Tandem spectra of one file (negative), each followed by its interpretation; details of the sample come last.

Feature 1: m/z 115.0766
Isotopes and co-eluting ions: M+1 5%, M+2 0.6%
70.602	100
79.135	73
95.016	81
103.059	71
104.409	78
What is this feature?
Best ion formula, uncertain: C6H11O2-. Another ion of the same compound would help confirm this. Much of the strong signal is not assigned to this ion. Elutes at 6.6 min. Collision energy 30.

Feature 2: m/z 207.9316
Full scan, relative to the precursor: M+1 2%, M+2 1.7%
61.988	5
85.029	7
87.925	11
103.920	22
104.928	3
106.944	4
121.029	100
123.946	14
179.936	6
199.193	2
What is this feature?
Likely inorganic or metal-containing ion. Elutes at 6.6 min. Collision energy 30.

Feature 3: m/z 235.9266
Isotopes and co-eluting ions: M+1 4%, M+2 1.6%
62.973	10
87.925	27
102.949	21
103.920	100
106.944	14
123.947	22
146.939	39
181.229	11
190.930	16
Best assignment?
Likely inorganic or metal-containing ion. Elutes at 6.7 min. Collision energy 30.

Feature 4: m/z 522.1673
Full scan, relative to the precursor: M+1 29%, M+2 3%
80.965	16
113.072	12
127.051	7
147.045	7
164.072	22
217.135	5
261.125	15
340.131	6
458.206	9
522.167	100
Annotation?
Formula: undetermined. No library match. Elutes at 6.7 min. Collision energy 30.

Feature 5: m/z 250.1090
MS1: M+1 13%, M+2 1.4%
80.100	3
86.061	17	C4H8NO-
98.061	12	C5H8NO-
107.050	20	C7H7O-
119.050	5	C8H7O-
163.040	12	C9H7O3- loss of C4H9NO
180.066	100	C9H10NO3- loss of C4H6O
206.119	12	C12H16NO2- loss of CO2
250.109	79	C13H16NO4- precursor
Best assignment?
[M-H]- of C13H17NO4; best candidate, uncertain: Tyr-C4:0, CCCC(=O)NC(Cc1ccc(O)cc1)C(=O)O. Elutes at 6.7 min. Collision energy 30.
Candidates for C13H17NO4 [M-H]-, with the chance of each: Tyr-C4:0, CCCC(=O)NC(Cc1ccc(O)cc1)C(=O)O 0.69 | CC(C)C(=O)NC(Cc1ccc(O)cc1)C(=O)O 0.08 | something else 0.23

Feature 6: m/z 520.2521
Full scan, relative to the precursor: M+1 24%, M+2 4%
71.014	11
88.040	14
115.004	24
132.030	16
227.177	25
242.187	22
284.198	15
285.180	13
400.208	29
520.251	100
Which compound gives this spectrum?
Tentative formulas, best first: C22H38N3O11-, score 0.75. Top candidate: [M-H]- of C22H39N3O11. Under C22H38N3O11-: main product ions: 400.208 C18H30N3O7-, 284.198 C14H26N3O3-, 242.187 C12H24N3O2-, 227.177 C12H23N2O2-, 132.030 C4H6NO4-, 115.004 C4H3O4-, 88.040 C3H6NO2-, 71.014 C3H3O2-. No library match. Elutes at 6.7 min. Collision energy 30.

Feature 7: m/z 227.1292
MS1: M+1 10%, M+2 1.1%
57.035	3
59.014	100	C2H3O2-
69.943	3
69.947	6
80.892	4
118.905	3
167.108	7	C10H15O2- loss of C2H4O2
192.891	3
227.129	63	C12H19O4- precursor
Which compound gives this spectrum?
Ion C12H19O4-, likely [M-H]- of C12H20O4; structure open. Elutes at 6.8 min. Collision energy 30.

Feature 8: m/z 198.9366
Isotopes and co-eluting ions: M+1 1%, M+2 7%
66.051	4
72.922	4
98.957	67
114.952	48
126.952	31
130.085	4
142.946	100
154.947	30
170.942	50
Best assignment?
Likely inorganic or metal-containing ion. Elutes at 6.8 min. Collision energy 30.

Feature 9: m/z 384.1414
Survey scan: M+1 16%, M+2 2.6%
61.988	100
87.009	12	C3H3O3-
158.037	2
159.045	2
173.060	2
253.050	26	C15H9O4-
267.067	2
282.091	4
326.081	2
341.103	11
Best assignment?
Best ion formula, uncertain: C16H22N3O8-. A better scan would help confirm this. Elutes at 6.9 min. Collision energy 30.

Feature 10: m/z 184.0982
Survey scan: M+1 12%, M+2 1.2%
112.040	11	C5H6NO2- loss of C4H8O
112.134	8
122.098	8	C8H12N- loss of CH2O3
140.108	25	C8H14NO- loss of CO2
174.156	8
184.098	100	C9H14NO3- precursor
What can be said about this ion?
Ion C9H14NO3-, likely [M-H]- of C9H15NO3; structure open. Elutes at 6.9 min. Collision energy 30.
Candidates for C9H15NO3 [M-H]-, with the chance of each: 3-(4-hydroxyazepan-1-yl)prop-2-enoic acid, O=C(O)C=CN1CCCC(O)CC1 0.08 | 2-Hepteneoylglycine, CCCCC=CC(=O)C(N)C(=O)O 0.04 | something else 0.88

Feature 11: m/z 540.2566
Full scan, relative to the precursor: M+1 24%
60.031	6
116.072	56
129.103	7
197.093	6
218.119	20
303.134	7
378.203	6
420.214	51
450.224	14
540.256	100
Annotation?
Precursor loses C6H10O5 to 378.203. Tentative formulas, best first: C25H38N3O10-, score 0.60. Top candidate: [M-H]- of C25H39N3O10. Under C25H38N3O10-: peaks explained: 450.224 C22H32N3O7-, 420.214 C21H30N3O6-, 378.203 C19H28N3O5-, 303.134 C16H19N2O4-, 218.119 C13H16NO2-, 197.093 C9H13N2O3-, 129.103 C6H13N2O-, 116.072 C5H10NO2-. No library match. Elutes at 6.9 min. Collision energy 30.

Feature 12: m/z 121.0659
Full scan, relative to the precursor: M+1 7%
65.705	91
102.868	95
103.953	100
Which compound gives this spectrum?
The ion is C8H9O-. A better scan would help confirm this. Much of the strong signal is not assigned to this ion. Elutes at 6.9 min. Collision energy 30.

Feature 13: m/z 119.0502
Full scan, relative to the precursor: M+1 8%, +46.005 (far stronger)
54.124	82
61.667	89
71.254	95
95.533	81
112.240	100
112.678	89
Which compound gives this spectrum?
Best ion formula, uncertain: C8H7O-. A better scan would help confirm this. Much of the strong signal is not assigned to this ion. Elutes at 7.0 min. Collision energy 30.

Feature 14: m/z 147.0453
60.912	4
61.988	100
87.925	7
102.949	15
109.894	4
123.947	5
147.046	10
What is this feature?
Best ion formula, uncertain: C9H7O2-. Much of the strong signal is not assigned to this ion. The spectrum may be mixed. Elutes at 7.0 min. Collision energy 30.

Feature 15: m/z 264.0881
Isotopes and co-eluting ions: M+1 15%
91.055	6	C7H7-
98.025	33	C4H4NO2-
111.033	13	C5H5NO2-•
146.082	7
147.045	31	C9H7O2-
164.072	100	C9H10NO2-
184.077	23	C12H10NO- loss of CH4O4
202.087	34	C12H12NO2- loss of CH2O3
220.991	28
246.077	50	C13H12NO4- loss of H2O
Annotation?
[M-H]- of C13H15NO5; best candidate, uncertain: N-succinyl-phenylalanine, O=C(O)CCC(=O)NC(Cc1ccccc1)C(=O)O. Likely class: Carboxylic acids and derivatives. Elutes at 7.1 min. Collision energy 30.
Candidates for C13H15NO5 [M-H]-, with the chance of each: N-succinyl-phenylalanine, O=C(O)CCC(=O)NC(Cc1ccccc1)C(=O)O 0.67 | something else 0.33

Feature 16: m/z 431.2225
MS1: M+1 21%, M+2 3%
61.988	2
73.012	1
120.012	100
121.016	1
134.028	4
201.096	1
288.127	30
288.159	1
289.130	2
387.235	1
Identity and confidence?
Tentative formulas, best first: C20H35N2O6S-, score 0.84. Top candidate: [M-H]- of C20H36N2O6S. Under C20H35N2O6S-: peaks explained: 288.127 C13H22NO4S-, 120.012 C3H6NO2S-. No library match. Elutes at 7.2 min. Collision energy 30.

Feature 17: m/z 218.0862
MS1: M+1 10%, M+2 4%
61.988	4
112.077	14	C6H10NO-
118.066	11	C8H8N-
126.093	24	C7H12NO- loss of C2H4O2S
148.044	100	C5H10NO2S- loss of C4H6O
150.880	5
151.006	3
170.082	68	C8H12NO3- loss of CH4S
218.086	83	C9H16NO3S- precursor
What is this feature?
[M-H]- of C9H17NO3S; best candidate, uncertain: Met-C4:0, CCCC(=O)NC(CCSC)C(=O)O. Likely class: Carboxylic acids and derivatives. Elutes at 7.2 min. Collision energy 30.
Candidates for C9H17NO3S [M-H]-, with the chance of each: Met-C4:0, CCCC(=O)NC(CCSC)C(=O)O 0.68 | something else 0.32

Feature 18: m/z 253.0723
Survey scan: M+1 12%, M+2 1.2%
61.988	1
103.920	4
121.029	100	C7H5O2-
122.033	2
214.927	1
253.072	24	C12H13O6- precursor
What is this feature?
Best ion formula, uncertain: C12H13O6-. Elutes at 7.2 min. Collision energy 30.
Candidates for C12H14O6 [M-H]-, with the chance of each: 4-[2-(2-hydroxyethoxy)ethoxycarbonyl]benzoic acid, O=C(O)c1ccc(C(=O)OCCOCCO)cc1 0.18 | 4-(2,4-dihydroxybutoxycarbonyl)benzoic acid, O=C(O)c1ccc(C(=O)OCC(O)CCO)cc1 0.03 | something else 0.79

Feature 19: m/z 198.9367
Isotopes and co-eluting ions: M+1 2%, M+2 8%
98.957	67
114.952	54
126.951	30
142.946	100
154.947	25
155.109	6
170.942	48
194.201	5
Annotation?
Likely inorganic or metal-containing ion. Elutes at 7.3 min. Collision energy 30.

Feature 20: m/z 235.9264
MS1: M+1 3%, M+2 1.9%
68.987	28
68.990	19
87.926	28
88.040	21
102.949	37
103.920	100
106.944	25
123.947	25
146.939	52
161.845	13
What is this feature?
Likely inorganic or metal-containing ion. Elutes at 7.4 min. Collision energy 30.

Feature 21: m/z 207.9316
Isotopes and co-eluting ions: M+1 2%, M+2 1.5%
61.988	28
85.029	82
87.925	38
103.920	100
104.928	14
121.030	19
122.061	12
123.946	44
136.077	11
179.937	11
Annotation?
Likely inorganic or metal-containing ion. Elutes at 7.5 min. Collision energy 30.

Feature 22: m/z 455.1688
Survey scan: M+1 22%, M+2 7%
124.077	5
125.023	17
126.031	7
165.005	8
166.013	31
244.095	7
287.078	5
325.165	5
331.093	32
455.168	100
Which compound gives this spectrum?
Formula: undetermined. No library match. Elutes at 7.7 min. Collision energy 30.

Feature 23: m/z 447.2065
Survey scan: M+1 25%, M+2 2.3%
61.988	2
68.012	4
96.960	22	HO4S-
125.046	1
188.109	1
283.034	1
447.206	100	C21H35O8S- precursor
What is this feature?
Best ion formula, uncertain: C21H35O8S-. A better scan would help confirm this. Elutes at 7.7 min. Collision energy 30.

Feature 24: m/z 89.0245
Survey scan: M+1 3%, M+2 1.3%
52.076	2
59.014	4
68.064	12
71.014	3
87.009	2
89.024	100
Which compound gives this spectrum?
The ion is C3H5O3-. Possibly formed in the source. Elutes at 7.7 min. Collision energy 30.

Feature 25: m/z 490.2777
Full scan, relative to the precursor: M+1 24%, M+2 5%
116.072	75	C5H10NO2-
185.166	25	C10H21N2O-
194.119	5	C11H16NO2-
229.156	5	C11H21N2O3-
269.223	6	C15H29N2O2-
328.224	9	C16H30N3O4-
370.235	53	C18H32N3O5-
371.239	5
400.246	12	C19H34N3O6- loss of C3H6O3
490.278	100	C22H40N3O9- precursor
What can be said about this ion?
Best ion formula, uncertain: C22H40N3O9-. Elutes at 7.7 min. Collision energy 30.

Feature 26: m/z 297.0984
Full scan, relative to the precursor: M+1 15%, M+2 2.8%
59.014	2
121.029	100	C7H5O2-
122.032	2
292.183	1
297.098	53	C14H17O7- precursor
Which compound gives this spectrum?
Ion C14H17O7-, likely [M-H]- of C14H18O7; structure open. Elutes at 7.7 min. Collision energy 30.
Candidates for C14H18O7 [M-H]-, with the chance of each: 4-[2-[2-(2-hydroxyethoxy)ethoxy]ethoxycarbonyl]benzoic acid, O=C(O)c1ccc(C(=O)OCCOCCOCCO)cc1 0.49 | 3-[2-[2-(2-hydroxyethoxy)ethoxy]ethoxycarbonyl]benzoic acid, O=C(O)c1cccc(C(=O)OCCOCCOCCO)c1 0.12 | something else 0.39

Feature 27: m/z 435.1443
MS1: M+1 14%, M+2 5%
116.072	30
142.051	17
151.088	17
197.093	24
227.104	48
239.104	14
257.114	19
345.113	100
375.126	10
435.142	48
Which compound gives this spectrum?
Formula: undetermined. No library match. Elutes at 7.8 min. Collision energy 30.

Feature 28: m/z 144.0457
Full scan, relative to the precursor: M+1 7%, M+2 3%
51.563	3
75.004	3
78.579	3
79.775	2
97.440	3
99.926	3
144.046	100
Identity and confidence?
Best ion formula, uncertain: C9H6NO-. A better scan would help confirm this. Elutes at 7.8 min. Collision energy 30.

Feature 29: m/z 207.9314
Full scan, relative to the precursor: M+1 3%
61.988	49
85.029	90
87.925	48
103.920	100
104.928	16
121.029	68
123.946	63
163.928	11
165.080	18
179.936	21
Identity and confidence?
Likely inorganic or metal-containing ion. Elutes at 7.9 min. Collision energy 30.

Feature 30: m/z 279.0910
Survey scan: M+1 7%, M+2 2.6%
67.891	12
96.098	1
96.960	70	HO4S-
154.006	2
199.134	20	C11H19O3- loss of SO3
210.004	2
279.091	100	C11H19O6S- precursor
Which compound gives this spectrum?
Best ion formula, uncertain: C11H19O6S-. Elutes at 8.0 min. Collision energy 30.

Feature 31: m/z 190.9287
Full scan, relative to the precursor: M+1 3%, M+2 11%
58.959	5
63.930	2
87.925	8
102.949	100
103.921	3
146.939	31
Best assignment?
Likely inorganic or metal-containing ion. Elutes at 8.0 min. Collision energy 30.

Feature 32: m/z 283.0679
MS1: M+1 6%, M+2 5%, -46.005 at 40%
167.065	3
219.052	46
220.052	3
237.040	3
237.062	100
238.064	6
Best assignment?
Precursor loses CH2O2 to 237.062, CH2O2 + H2O to 219.052. Tentative formulas, best first: C9H15O10-, score 0.76; C10H11N4O6-, score 0.23. Under C9H15O10-: peaks explained: 237.062 C8H13O8-, 219.052 C8H11O7-. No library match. Elutes at 8.0 min. Collision energy 30.

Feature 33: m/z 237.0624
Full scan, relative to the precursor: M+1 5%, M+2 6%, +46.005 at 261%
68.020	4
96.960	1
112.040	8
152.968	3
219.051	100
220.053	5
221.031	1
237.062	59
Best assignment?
Precursor loses H2O to 219.051. Tentative formulas, best first: C8H13O8-, score 0.75; C9H9N4O4-, score 0.14; C9H17O3S2-, score 0.12. Top candidate: [M-H]- of C8H14O8. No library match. Elutes at 8.0 min. Collision energy 30.

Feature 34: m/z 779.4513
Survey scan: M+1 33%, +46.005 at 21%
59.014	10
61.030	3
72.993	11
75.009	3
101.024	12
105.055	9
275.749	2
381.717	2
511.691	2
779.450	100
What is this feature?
Formula: undetermined. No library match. Elutes at 8.1 min. Collision energy 30.

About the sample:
MS platform: Thermo Scientific Q Exactive Plus
